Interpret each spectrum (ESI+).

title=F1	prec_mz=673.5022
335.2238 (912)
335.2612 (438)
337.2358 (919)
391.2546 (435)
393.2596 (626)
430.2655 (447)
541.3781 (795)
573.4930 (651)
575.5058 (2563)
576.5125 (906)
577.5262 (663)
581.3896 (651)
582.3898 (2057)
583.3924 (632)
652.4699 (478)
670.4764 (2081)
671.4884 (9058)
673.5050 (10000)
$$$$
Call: Ion formula probably C39H70NaO7+. A better scan would help confirm this. Elutes at 604 s.

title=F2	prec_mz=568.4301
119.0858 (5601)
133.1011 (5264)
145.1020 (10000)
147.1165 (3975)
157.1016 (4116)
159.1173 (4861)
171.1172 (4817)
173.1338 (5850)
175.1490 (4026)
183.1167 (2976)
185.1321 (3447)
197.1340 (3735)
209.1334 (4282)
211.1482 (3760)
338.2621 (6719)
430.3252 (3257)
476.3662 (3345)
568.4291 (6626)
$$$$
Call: By mass alone: 173.1338 C13H17+, 171.1172 C13H15+, 159.1173 C12H15+, 157.1016 C12H13+, 147.1165 C11H15+, 145.1020 C11H13+, 133.1011 C10H13+, 119.0858 C9H11+. Formula: undetermined. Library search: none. Elutes at 579 s.

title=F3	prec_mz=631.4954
93.0723 (1155)
95.0861 (1697) [C7H11+]
109.1004 (1420)
119.0860 (1877) [C9H11+]
121.1013 (2625) [C9H13+]
133.1012 (2256) [C10H13+]
135.1180 (2003) [C10H15+]
145.1032 (1401)
159.1170 (1637) [C12H15+]
243.2136 (1198)
261.2230 (4187) [C18H29O+]
263.2343 (1288)
335.2587 (10000) [C21H35O3+]
336.2607 (2413)
337.2756 (1865) [C21H37O3+]
595.4745 (2292) [C39H63O4+ (loss of 2 H2O)]
613.4803 (1613)
629.4796 (1715)
$$$$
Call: Ion C39H67O6+, likely [M+H]+ of C39H66O6; structure open. Class: Glycerolipids. Confidence 0.94. Elutes at 606 s.

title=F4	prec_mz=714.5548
233.2271 (473) [C17H29+]
245.2272 (396)
250.2534 (1049) [C17H32N+]
251.2584 (235)
262.2543 (10000) [C18H32N+]
263.2576 (2046)
272.2595 (577) [C16H34NO2+]
280.2640 (1522) [C18H34NO+]
281.2669 (241)
504.4800 (777) [C33H62NO2+]
505.4851 (385)
516.4805 (3010) [C34H62NO2+]
517.4848 (1110)
518.4938 (756) [C34H64NO2+]
534.4903 (2378) [C34H64NO3+]
535.4942 (945)
696.5433 (1049) [C40H74NO8+ (loss of H2O)]
697.5466 (470)
$$$$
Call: Tentatively the lipid HexCer 34:2;O3 (C40H75NO9, [M+H]+). Confidence 0.53. Elutes at 596 s.

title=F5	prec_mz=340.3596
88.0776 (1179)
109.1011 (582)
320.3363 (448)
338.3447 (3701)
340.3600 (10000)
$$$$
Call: The ion is C22H46NO+. A better scan would help confirm this. Elutes at 604 s.

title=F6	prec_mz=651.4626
121.1011 (51) [C9H13+]
135.1196 (51)
259.2085 (69)
277.2159 (95)
317.2109 (991)
318.2137 (189)
335.2591 (194) [C21H35O3+]
336.2625 (58)
337.2745 (216) [C21H37O3+]
338.2786 (56)
351.2547 (61) [C21H35O4+]
373.2371 (469)
374.2409 (89)
649.4424 (68)
651.4623 (10000) [C39H64NaO6+ precursor]
$$$$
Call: Ion C39H64NaO6+, likely [M+Na]+ of C39H64O6; structure open. Confidence 0.74. Elutes at 615 s.

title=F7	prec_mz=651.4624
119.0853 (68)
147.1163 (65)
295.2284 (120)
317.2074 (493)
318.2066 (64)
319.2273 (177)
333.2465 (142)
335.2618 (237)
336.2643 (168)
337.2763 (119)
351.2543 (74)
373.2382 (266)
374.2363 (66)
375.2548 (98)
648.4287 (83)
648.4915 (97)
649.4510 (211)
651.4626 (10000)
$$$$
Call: By mass alone: 119.0853 C9H11+. Formula: undetermined. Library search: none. Elutes at 594 s.

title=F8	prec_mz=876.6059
184.0753 (1191) [C12H10NO+]
262.2546 (10000) [C18H32N+]
263.2573 (1923)
272.2585 (1039) [C16H34NO2+]
280.2653 (1198) [C18H34NO+]
504.4797 (1476) [C33H62NO2+]
516.4792 (5439) [C34H62NO2+]
517.4863 (2959)
518.4920 (855)
534.4874 (5137) [C34H64NO3+]
535.4943 (2556)
575.5100 (1207)
599.5024 (1406)
613.4885 (1847)
696.5394 (1685)
697.5507 (1049)
858.5985 (1895) [C46H84NO13+ (loss of H2O)]
859.6024 (1442) [C46H85NO13+•]
$$$$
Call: Tentatively the lipid Hex2Cer 34:2;O3 (C46H85NO14, [M+H]+). Confidence 0.66. Elutes at 567 s.

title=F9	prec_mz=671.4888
335.2207 (1860)
336.2233 (423)
337.2790 (156)
391.2475 (635)
392.2482 (120)
431.2878 (50)
540.3797 (62)
543.3690 (118) [C31H52NaO6+]
575.5073 (146) [C37H67O4+ (loss of C2HNaO3)]
581.3874 (122)
582.3862 (52)
669.4732 (273)
671.4897 (10000) [C39H68NaO7+ precursor]
$$$$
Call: Ion formula probably C39H68NaO7+. Elutes at 612 s.

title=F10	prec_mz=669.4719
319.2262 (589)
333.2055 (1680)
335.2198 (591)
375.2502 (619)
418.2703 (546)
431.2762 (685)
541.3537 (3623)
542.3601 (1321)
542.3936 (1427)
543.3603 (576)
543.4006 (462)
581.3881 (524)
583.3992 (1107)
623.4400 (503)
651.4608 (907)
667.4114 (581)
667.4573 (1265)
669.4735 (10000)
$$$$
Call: Precursor loses H2O to 651.4608. Formula: undetermined. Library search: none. Elutes at 607 s.

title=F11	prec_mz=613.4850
95.0867 (1277) [C7H11+]
109.1019 (1558) [C8H13+]
119.0861 (1008) [C9H11+]
121.1013 (1700) [C9H13+]
131.0858 (984) [C10H11+]
135.1176 (1633) [C10H15+]
147.1175 (1975) [C11H15+]
149.1327 (1118) [C11H17+]
159.1183 (1208) [C12H15+]
161.1335 (1432) [C12H17+]
175.1498 (1199)
259.2070 (2656) [C18H27O+]
261.2207 (984) [C18H29O+]
335.2582 (1783) [C21H35O3+]
337.2744 (3284) [C21H37O3+]
599.5052 (1569)
611.4712 (10000)
613.4824 (4585) [C39H65O5+ precursor]
$$$$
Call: The ion is C39H65O5+. Class: Glycerolipids. Confidence 0.99. Elutes at 615 s.

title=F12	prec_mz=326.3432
74.0615 (598)
251.9087 (180)
284.2972 (1409) [C18H38NO+ (loss of C3H6)]
285.3040 (574)
324.3281 (368)
326.3433 (10000) [C21H44NO+ precursor]
$$$$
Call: Ion formula probably C21H44NO+. Confidence 0.63. Elutes at 589 s.

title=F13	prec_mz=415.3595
123.0810 (348)
135.0811 (257)
149.0973 (444) [C10H13O+]
151.0760 (10000) [C9H11O2+]
152.0796 (881)
159.0803 (200)
163.0771 (231)
163.1125 (159)
165.0920 (382)
173.0947 (214)
177.0920 (3147) [C11H13O2+]
178.0950 (325)
191.1074 (2100) [C12H15O2+]
192.1112 (214)
201.1306 (145)
205.1232 (1227) [C13H17O2+]
219.1379 (241)
415.3606 (221) [C28H47O2+ precursor]
$$$$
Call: Ion formula probably C28H47O2+. Class: Prenol lipids. Confidence 0.87. Elutes at 615 s.
Structure candidates for C28H46O2 [M+H]+, most likely first: CC(C)=CCCC(C)CCCC(C)CCCC1(C)CCc2cc(O)c(C)c(C)c2O1: 28% | CC(C)=CCCC(C)CCCC(C)CCCC1(C)CCc2c(C)c(O)cc(C)c2O1: 13% | something else: 59%

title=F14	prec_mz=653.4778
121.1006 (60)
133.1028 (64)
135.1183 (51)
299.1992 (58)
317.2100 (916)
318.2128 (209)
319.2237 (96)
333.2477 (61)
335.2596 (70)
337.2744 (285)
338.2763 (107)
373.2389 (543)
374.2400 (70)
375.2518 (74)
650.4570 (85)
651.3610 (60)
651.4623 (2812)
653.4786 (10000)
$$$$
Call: Ion formula probably C39H66NaO6+. This ion alone may not settle the call. Elutes at 613 s.

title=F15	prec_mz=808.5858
86.0972 (452) [C5H12N+]
146.9823 (6606) [C2H5NaO4P+]
164.9944 (811)
184.0738 (10000)
185.0777 (296)
603.5391 (1833)
604.5380 (859)
605.5518 (967)
606.5577 (269)
625.5193 (3682)
626.5239 (1953) [C35H74NNaO4P+]
627.5310 (1527)
628.5375 (469)
749.5099 (4141) [C41H75NaO8P+ (loss of C3H9N)]
750.5155 (1965)
751.5243 (1461) [C41H77NaO8P+ (loss of C3H7N)]
752.5346 (637)
808.5859 (6479) [C44H84NNaO8P+ precursor]
$$$$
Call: Ion formula probably C44H84NNaO8P+. Class: Glycerophospholipids. A better scan would help confirm this. Confidence 0.87. Elutes at 573 s.

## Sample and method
Source given for the study: food metagenome
MS platform: maXis
Preparation in this study: Standard ethanol extraction; C18 reversed-phase UHPLC; Bruker maXis Impact QTOF, positive polarity LC-MS/MS.
Method: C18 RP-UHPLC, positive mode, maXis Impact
Extract: ethanol
Data set: GFOP - Food - Plate11 grain nut
